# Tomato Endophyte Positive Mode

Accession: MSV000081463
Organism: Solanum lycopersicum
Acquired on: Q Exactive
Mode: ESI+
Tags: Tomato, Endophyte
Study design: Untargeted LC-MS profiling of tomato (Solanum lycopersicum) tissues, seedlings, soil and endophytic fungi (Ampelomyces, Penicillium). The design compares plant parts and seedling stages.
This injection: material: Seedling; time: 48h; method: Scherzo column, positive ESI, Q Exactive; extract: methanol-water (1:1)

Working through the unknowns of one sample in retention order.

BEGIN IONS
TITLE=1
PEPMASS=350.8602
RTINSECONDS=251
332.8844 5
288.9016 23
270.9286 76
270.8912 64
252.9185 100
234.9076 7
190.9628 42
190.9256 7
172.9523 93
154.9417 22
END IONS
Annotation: Reads as inorganic or metal-containing ion.

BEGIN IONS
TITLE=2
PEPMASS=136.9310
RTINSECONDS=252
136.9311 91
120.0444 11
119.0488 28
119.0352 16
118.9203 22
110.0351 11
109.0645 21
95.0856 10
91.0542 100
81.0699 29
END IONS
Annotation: Mass differences fit H2O to 118.9203.

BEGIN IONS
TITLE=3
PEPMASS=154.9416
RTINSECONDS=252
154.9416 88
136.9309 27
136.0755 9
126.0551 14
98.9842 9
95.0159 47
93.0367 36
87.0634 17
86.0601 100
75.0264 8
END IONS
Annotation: Mass differences fit H2O to 136.9309.

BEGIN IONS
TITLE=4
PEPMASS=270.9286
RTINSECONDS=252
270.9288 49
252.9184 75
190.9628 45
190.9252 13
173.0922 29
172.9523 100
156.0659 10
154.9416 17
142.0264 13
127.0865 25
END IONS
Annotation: Reads as inorganic or metal-containing ion.

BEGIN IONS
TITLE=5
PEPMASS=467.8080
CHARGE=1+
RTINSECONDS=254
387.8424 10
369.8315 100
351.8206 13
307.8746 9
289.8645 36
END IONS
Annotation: Reads as inorganic or metal-containing ion.

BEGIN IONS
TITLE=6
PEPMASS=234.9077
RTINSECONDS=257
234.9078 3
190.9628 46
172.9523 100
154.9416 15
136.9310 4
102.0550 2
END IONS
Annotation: Reads as inorganic or metal-containing ion.

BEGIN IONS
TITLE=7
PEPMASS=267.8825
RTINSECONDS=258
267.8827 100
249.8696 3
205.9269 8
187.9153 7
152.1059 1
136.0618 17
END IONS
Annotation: Reads as inorganic or metal-containing ion.

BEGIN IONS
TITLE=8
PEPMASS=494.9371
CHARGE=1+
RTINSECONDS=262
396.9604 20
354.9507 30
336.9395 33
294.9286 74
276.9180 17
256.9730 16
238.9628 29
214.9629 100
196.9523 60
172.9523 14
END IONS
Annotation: Reads as inorganic or metal-containing ion.

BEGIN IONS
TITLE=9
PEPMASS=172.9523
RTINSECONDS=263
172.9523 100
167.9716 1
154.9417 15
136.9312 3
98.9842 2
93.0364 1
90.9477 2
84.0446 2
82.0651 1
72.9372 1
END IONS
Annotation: Probably not a sample metabolite as such: iron adduct ion, FeC2H3N3O3+.

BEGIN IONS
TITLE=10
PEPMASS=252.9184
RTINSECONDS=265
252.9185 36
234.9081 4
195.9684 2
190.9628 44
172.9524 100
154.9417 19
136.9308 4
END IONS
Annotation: Reads as inorganic or metal-containing ion.

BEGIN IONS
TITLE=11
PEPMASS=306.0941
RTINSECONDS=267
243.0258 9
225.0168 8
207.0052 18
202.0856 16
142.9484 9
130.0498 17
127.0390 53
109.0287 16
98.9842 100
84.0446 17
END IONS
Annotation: Fragments with one fitting formula: 130.0498 C5H8NO3+, 127.0390 C6H7O3+, 109.0287 C6H5O2+, 84.0446 C4H6NO+. Often a marker: 84.0446 (glutamate or glutamine fragment); isomers are possible. Candidate ion formulas, none certain: C10H21KNO7+, score 0.16; C13H17NNaO6+, score 0.08.

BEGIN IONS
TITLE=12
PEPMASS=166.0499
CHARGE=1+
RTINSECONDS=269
166.0500 100 C8H8NO3+ (precursor)
151.0266 5 C7H5NO3+•
148.0393 10 C8H6NO2+ (loss of H2O)
142.9671 3
138.0550 6 C7H8NO2+ (loss of CO)
123.0442 3 C7H7O2+ (loss of HNCO)
122.0600 4 C7H8NO+ (loss of CO2)
120.0808 17
110.0600 10 C6H8NO+ (loss of C2O2)
95.0491 9 C6H7O+ (loss of C2HNO2)
END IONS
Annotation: Ion C8H8NO3+, likely [M+H]+ of C8H7NO3; structure open.
Candidates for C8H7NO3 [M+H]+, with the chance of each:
- 44% Coixol, COc1ccc2nc(O)oc2c1
- 11% 5-methoxy-3H-1,3-benzoxazol-2-one, COc1ccc2oc(=O)[nH]c2c1
- 45% something else

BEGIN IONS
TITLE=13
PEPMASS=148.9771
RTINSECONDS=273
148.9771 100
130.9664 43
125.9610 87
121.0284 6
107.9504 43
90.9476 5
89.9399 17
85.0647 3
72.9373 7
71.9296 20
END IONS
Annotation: Probably not a sample metabolite as such: iron adduct ion, FeC2H7NO3+.

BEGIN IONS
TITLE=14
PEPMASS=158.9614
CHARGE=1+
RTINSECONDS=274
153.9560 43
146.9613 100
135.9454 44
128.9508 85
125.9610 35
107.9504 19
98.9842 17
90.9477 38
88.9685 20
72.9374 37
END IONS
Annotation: Reads as inorganic or metal-containing ion.

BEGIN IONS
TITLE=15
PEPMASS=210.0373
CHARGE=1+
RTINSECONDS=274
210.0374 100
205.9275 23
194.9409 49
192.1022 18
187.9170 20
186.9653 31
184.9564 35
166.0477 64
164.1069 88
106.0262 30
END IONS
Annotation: Ion C7H9NNaO5+, likely [M+Na]+ of C7H9NO5; structure open. Much of the strong signal is not assigned to this ion.

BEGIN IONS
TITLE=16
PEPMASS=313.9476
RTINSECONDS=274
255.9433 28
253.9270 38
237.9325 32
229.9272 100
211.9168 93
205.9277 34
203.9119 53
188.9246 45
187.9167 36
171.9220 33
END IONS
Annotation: Reads as inorganic or metal-containing ion.

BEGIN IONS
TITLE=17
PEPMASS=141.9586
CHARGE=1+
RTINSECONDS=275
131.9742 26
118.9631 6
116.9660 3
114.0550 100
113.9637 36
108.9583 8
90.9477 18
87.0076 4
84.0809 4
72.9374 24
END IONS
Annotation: Reads as inorganic or metal-containing ion.

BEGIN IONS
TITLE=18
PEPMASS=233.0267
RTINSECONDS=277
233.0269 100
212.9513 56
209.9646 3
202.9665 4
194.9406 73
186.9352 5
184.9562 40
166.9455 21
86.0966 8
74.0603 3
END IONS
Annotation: Reads as inorganic or metal-containing ion.

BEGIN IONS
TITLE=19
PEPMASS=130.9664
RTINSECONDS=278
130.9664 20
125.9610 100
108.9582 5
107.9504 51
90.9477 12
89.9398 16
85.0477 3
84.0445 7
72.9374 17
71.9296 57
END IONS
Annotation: Reads as inorganic or metal-containing ion.

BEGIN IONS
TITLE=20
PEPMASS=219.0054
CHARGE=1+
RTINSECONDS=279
219.0053 16 C7H8O6P+ (precursor)
191.0103 22 C6H8O5P+ (loss of CO)
172.9529 10
139.0390 39 C7H7O3+ (loss of HPO3)
121.0284 96 C7H5O2+ (loss of H3PO4)
111.0441 11 C6H7O2+
98.9841 9 H4O4P+
93.0335 100 C6H5O+
83.0493 14 C5H7O+
74.0603 12
END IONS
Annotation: Ion C7H8O6P+, likely [M+H]+ of C7H7O6P; structure open.

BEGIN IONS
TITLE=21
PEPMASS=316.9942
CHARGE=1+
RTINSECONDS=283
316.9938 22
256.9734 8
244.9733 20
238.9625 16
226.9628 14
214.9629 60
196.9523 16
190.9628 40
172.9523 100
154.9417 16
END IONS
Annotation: Reads as inorganic or metal-containing ion.

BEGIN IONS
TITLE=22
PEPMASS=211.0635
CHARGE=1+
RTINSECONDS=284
211.0632 26 C7H15O5S+ (precursor)
205.9273 92
193.0529 86 C7H13O4S+ (loss of H2O)
187.9164 88
147.0476 17 C6H11O2S+ (loss of CH2O2 + H2O)
120.9954 100 C3H5O3S+ (loss of C4H10O2)
105.0369 24 C4H9OS+
93.0005 17 C2H5O2S+
87.0264 16 C4H7S+
73.0287 16 C3H5O2+
END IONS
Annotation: Ion C7H15O5S+, likely [M+H]+ of C7H14O5S; structure open.

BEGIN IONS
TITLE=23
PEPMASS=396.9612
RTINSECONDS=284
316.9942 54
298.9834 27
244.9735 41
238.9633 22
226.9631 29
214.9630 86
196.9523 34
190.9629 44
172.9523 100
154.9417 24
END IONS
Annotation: Reads as inorganic or metal-containing ion.

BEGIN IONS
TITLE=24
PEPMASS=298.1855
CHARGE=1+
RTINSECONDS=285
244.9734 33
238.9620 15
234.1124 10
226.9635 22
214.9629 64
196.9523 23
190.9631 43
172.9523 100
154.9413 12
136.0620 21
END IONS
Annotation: Not annotated.

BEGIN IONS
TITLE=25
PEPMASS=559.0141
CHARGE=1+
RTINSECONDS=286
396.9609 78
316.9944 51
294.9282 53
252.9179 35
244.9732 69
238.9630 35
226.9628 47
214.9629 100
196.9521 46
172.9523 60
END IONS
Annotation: Reads as inorganic or metal-containing ion.

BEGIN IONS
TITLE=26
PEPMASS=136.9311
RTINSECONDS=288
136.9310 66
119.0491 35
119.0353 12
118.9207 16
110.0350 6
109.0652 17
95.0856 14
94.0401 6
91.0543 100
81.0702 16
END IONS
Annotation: Mass differences fit H2O to 118.9207.

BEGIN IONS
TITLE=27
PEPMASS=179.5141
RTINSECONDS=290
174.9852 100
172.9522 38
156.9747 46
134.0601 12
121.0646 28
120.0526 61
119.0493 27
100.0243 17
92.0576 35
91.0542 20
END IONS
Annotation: No confident match or formula.

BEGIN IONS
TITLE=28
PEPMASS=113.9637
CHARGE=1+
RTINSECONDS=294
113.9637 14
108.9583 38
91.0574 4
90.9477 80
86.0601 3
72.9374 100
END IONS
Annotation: Probably not a sample metabolite as such: iron adduct ion, FeC2H4NO+.

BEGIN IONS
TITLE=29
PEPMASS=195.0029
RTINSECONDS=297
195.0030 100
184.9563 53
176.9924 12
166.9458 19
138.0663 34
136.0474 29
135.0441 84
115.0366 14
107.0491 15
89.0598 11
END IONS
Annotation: Probably not a sample metabolite as such: calcium adduct ion, CaC7H9NOS+.

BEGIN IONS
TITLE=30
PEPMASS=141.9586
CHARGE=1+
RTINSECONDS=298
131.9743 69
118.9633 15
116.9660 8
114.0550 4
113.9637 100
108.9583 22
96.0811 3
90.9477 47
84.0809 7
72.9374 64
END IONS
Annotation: Reads as inorganic or metal-containing ion.
